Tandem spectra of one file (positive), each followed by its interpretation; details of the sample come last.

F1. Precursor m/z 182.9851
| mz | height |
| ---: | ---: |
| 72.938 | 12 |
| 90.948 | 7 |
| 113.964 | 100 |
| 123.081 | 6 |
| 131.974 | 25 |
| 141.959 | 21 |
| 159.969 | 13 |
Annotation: Likely inorganic or metal-containing ion. Estimated probability 0.80. RT 82 s.

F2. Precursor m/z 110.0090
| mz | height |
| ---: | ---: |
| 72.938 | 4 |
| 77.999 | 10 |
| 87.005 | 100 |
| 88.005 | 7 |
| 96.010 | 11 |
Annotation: Likely magnesium adduct ion: MgC3H4NO2+. Estimated probability 0.94. RT 83 s.

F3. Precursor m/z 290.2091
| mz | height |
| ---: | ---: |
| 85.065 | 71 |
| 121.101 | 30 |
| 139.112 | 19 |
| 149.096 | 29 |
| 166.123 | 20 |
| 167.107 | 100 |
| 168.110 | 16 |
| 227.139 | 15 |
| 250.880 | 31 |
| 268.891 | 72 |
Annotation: Small ions: 166.123 C10H16NO+, 139.112 C9H15O+, 121.101 C9H13+, 85.065 C5H9O+. No formula scored well. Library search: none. RT 85 s.

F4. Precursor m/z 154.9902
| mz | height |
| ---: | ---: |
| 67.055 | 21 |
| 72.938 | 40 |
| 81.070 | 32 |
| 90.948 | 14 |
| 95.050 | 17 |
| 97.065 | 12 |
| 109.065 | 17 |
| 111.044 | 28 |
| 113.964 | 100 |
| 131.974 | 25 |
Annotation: Likely iron adduct ion: FeC4H7N2O+. Estimated probability 0.93. RT 86 s.

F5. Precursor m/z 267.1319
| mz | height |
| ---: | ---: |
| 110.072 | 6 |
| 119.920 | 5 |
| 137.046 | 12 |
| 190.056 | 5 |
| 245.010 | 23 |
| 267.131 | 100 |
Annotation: Small ions: 110.072 C5H8N3+. No formula scored well. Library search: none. RT 87 s.

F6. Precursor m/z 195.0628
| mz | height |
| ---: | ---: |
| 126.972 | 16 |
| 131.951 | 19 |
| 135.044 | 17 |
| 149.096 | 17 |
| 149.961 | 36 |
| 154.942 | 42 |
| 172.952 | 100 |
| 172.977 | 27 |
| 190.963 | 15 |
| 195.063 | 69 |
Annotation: Ion formula C8H12NaO4+; adduct and structure open. Another ion of the same compound would help confirm this. Much of the strong signal is not assigned to this ion. RT 87 s.

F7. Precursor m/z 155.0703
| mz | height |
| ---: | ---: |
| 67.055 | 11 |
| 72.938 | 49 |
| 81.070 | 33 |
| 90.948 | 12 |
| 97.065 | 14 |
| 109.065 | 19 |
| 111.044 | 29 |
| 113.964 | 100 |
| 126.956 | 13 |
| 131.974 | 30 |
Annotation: Mass differences fit CH2O2 to 109.065, C2H2O3 to 81.070. Ion formula C8H11O3+; adduct and structure open. Much of the strong signal is not assigned to this ion. RT 87 s.

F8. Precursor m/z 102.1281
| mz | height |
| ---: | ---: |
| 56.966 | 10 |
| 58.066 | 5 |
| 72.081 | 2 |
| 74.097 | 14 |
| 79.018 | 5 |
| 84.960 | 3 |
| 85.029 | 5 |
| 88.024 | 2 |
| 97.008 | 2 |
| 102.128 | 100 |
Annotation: Mass differences fit C2H4 to 74.097. Tentatively Triethylamine, CCN(CC)CC (C6H15N, [M+H]+). RT 89 s.

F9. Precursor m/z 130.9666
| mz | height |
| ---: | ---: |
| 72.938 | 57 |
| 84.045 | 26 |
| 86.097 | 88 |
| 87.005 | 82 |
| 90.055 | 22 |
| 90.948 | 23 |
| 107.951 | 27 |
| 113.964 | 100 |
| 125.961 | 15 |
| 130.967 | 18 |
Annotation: Likely iron adduct ion: FeC2H5NO2+. Estimated probability 0.97. RT 91 s.

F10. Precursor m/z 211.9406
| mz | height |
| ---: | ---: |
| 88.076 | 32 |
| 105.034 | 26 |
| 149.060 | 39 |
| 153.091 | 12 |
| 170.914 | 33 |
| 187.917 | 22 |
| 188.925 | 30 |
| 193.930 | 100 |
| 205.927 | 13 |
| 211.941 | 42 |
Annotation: Likely inorganic or metal-containing ion. Estimated probability 0.80. RT 92 s.

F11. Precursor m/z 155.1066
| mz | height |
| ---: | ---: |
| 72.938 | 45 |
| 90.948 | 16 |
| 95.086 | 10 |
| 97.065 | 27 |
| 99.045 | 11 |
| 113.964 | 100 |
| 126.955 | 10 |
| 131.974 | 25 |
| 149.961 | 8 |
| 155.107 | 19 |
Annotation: Mass differences fit C4H8 to 99.045, C2H4O2 to 95.086. Likely formula C9H14O2 ([M+H]+, ion C9H15O2+). Much of the strong signal is not assigned to this ion. RT 92 s.

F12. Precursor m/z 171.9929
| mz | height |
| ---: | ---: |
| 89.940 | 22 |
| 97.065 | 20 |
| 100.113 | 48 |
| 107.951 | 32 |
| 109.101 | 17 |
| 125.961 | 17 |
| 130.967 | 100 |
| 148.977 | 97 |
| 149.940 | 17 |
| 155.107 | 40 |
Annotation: Likely inorganic or metal-containing ion. Estimated probability 0.80. RT 93 s.

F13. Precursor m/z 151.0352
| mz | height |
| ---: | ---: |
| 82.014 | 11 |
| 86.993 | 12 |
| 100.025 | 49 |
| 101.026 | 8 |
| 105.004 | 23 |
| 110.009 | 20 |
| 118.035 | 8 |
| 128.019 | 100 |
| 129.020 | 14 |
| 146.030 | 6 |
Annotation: Likely magnesium adduct ion: MgC5H7N2O2+. Estimated probability 0.79. RT 93 s.

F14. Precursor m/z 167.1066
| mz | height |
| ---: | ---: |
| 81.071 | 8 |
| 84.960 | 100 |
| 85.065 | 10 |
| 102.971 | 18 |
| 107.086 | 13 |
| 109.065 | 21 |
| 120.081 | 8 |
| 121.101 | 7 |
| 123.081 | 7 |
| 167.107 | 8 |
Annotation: Mass differences fit C2H4O2 to 107.086. Likely formula C10H14O2 ([M+H]+, ion C10H15O2+). Much of the strong signal is not assigned to this ion. RT 93 s.

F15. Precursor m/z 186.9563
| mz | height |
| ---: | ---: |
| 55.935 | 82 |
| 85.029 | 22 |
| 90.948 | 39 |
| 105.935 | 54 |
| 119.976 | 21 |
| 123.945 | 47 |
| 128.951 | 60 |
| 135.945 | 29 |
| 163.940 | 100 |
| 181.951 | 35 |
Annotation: Likely inorganic or metal-containing ion. Estimated probability 0.80. RT 94 s.

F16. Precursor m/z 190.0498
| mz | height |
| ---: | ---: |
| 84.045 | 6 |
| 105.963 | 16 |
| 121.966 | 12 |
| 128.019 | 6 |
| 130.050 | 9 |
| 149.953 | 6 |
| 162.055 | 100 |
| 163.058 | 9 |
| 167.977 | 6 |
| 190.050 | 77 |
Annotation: Mass differences fit CO to 162.055. [M+H]+ of C10H7NO3, probably Kynurenic acid, O=C(O)c1cc(=O)c2ccccc2[nH]1. Likely class: Quinolines and derivatives. Estimated probability 0.81. RT 94 s.
Candidates for C10H7NO3 [M+H]+, with the chance of each: Kynurenic acid, O=C(O)c1cc(=O)c2ccccc2[nH]1 0.81; not listed 0.19

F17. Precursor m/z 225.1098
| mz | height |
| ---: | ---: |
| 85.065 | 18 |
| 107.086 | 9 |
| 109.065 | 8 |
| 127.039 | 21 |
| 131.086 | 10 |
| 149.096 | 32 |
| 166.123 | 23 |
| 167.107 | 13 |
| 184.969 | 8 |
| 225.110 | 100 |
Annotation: Likely formula C10H18O4 ([M+Na]+, ion C10H18NaO4+). Estimated probability 0.81. RT 95 s.
Candidates for C10H18O4 [M+Na]+, with the chance of each: Sebacic acid, O=C(O)CCCCCCCCC(=O)O 0.07; 5-(2,5-dihydroxyhexyl)oxolan-2-one, CC(O)CCC(O)CC1CCC(=O)O1 0.04; not listed 0.89

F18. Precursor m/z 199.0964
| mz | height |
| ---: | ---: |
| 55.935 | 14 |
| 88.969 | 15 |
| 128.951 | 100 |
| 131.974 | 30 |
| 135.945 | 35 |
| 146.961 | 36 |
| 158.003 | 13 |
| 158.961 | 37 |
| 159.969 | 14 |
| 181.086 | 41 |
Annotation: Mass differences fit H2O to 181.086. Ion formula C10H15O4+; adduct and structure open. A better scan would help confirm this. Much of the strong signal is not assigned to this ion. RT 95 s.

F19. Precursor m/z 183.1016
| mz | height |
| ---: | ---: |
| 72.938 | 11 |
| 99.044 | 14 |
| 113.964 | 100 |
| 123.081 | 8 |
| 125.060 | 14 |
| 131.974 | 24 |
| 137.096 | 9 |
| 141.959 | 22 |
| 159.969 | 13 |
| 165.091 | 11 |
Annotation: Mass differences fit H2O to 165.091. Ion formula C10H15O3+; adduct and structure open. May be an in-source fragment. Much of the strong signal is not assigned to this ion. RT 97 s.

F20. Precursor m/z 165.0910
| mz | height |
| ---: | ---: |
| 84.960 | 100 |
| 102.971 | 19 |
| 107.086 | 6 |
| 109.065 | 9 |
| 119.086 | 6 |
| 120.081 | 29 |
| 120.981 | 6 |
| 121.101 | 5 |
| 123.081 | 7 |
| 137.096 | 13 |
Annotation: Mass differences fit CO to 137.096. Small ions: 137.096 C9H13O+, 123.081 C8H11O+, 120.081 C8H10N+, 109.065 C7H9O+, 107.086 C8H11+. No formula scored well. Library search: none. RT 98 s.

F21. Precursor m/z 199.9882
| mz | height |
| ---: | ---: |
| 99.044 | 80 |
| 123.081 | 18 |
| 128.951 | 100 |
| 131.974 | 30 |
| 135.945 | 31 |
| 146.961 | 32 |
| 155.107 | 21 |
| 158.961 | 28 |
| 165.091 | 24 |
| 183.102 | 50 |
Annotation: Likely iron adduct ion: FeC5H8N2O3+. Estimated probability 0.96. RT 99 s.

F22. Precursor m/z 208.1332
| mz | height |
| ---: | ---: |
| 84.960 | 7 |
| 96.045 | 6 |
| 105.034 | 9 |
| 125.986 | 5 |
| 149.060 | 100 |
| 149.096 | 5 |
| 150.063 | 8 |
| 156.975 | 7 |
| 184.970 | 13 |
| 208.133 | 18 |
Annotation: Mass differences fit C3H9N to 149.060. [M]+ of C12H18NO2, probably Benzoylcholine, C[N+](C)(C)CCOC(=O)c1ccccc1. Likely class: Benzene and substituted derivatives. Estimated probability 0.81. RT 99 s.
Candidates for C12H18NO2 [M]+, with the chance of each: Benzoylcholine, C[N+](C)(C)CCOC(=O)c1ccccc1 0.81; not listed 0.19

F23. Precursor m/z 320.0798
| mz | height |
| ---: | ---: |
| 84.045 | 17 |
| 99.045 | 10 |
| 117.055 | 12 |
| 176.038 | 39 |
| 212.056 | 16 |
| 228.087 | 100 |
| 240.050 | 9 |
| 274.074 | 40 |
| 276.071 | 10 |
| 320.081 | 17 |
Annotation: Mass differences fit CH2O2 to 274.074. Small ions: 117.055 C5H9O3+, 99.045 C5H7O2+, 84.045 C4H6NO+. No formula scored well. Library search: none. RT 102 s.

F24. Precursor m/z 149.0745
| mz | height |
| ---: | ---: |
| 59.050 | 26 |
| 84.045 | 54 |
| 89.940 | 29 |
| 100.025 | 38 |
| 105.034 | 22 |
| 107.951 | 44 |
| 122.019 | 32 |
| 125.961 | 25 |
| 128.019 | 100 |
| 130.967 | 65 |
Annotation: Best ion formula, uncertain: C5H13N2OS+. This spectrum alone may not be enough to confirm it. Much of the strong signal is not assigned to this ion. RT 104 s.

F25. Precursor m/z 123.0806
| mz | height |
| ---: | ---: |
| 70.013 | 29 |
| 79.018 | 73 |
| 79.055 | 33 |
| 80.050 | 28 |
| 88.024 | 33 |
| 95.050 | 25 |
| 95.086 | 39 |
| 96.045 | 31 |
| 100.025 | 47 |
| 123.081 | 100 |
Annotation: Mass differences fit CO to 95.086, C2H4 to 95.050. Likely formula C8H10O ([M+H]+, ion C8H11O+). RT 105 s.

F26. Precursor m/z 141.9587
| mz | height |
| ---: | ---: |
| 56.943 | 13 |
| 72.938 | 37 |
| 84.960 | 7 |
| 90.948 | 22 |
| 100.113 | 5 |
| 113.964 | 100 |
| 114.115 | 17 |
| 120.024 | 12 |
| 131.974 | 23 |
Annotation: Likely inorganic or metal-containing ion. Estimated probability 0.80. RT 105 s.

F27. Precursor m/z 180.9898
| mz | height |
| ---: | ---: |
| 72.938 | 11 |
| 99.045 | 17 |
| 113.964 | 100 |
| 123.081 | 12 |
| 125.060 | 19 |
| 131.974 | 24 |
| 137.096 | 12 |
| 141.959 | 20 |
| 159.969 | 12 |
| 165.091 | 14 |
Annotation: Likely inorganic or metal-containing ion. A better scan would help confirm this. Estimated probability 0.78. RT 106 s.

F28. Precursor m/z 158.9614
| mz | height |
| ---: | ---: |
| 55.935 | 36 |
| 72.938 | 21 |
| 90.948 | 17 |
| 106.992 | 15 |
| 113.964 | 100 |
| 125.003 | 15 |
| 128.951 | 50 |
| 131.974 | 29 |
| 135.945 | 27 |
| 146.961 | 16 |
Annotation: Likely inorganic or metal-containing ion. Estimated probability 0.80. RT 106 s.

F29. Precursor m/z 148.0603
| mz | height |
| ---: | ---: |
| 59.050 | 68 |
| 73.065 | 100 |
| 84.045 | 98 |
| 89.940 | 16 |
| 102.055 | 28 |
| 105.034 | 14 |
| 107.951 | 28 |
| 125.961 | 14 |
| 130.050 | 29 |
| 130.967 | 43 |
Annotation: Mass differences fit H2O to 130.050, CH2O2 to 102.055, CH2O2 + H2O to 84.045. [M+H]+ of C5H9NO4, probably glutamic acid, NC(CCC(=O)O)C(=O)O. Likely class: Carboxylic acids and derivatives. Estimated probability 0.90. RT 106 s.
Candidates for C5H9NO4 [M+H]+, with the chance of each: glutamic acid, NC(CCC(=O)O)C(=O)O 0.90; not listed 0.10

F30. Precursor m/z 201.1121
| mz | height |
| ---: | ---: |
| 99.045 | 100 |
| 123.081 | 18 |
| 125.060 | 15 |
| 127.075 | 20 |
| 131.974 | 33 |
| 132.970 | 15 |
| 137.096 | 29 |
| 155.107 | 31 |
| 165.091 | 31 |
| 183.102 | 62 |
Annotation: Mass differences fit H2O to 183.102, 2 H2O to 165.091, CH2O2 to 155.107, CH2O2 + H2O to 137.096. Likely formula C10H16O4 ([M+H]+, ion C10H17O4+). Estimated probability 0.88. RT 106 s.
Candidates for C10H16O4 [M+H]+, with the chance of each: 6,9-dioxo-decanoic acid, CC(=O)CCC(=O)CCCCC(=O)O 0.31; not listed 0.69

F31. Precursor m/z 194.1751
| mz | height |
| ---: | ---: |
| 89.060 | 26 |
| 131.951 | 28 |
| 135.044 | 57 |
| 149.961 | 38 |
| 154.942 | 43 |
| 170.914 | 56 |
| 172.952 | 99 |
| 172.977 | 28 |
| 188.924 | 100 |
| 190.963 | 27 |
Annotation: Likely inorganic or metal-containing ion. Estimated probability 0.80. RT 110 s.

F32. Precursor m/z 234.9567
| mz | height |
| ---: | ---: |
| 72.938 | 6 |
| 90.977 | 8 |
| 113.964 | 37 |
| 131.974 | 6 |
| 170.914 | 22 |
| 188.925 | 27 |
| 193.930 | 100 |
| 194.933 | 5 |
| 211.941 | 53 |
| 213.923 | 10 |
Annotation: Likely inorganic or metal-containing ion. Estimated probability 0.80. RT 110 s.

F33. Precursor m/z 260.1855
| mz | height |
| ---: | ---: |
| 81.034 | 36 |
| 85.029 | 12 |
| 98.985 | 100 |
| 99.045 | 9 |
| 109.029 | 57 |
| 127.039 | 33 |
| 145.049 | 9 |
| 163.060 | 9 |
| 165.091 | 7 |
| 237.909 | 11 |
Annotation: Best ion formula, uncertain: C13H26NO4+. Another ion of the same compound would help confirm this. Estimated probability 0.66. RT 112 s.

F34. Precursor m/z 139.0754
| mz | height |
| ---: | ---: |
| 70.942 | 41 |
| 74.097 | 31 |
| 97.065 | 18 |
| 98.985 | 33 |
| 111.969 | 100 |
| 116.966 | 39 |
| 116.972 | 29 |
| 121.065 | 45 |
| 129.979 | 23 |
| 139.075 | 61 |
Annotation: Mass differences fit H2O to 121.065, C2H2O to 97.065. Ion formula C8H11O2+; adduct and structure open. A better scan would help confirm this. Much of the strong signal is not assigned to this ion. RT 113 s.

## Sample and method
Organism or sample type: Homo sapiens
Acquired on: Q Exactive
Study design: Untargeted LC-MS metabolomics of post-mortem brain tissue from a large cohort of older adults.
Sample: material: brain tissue
Title: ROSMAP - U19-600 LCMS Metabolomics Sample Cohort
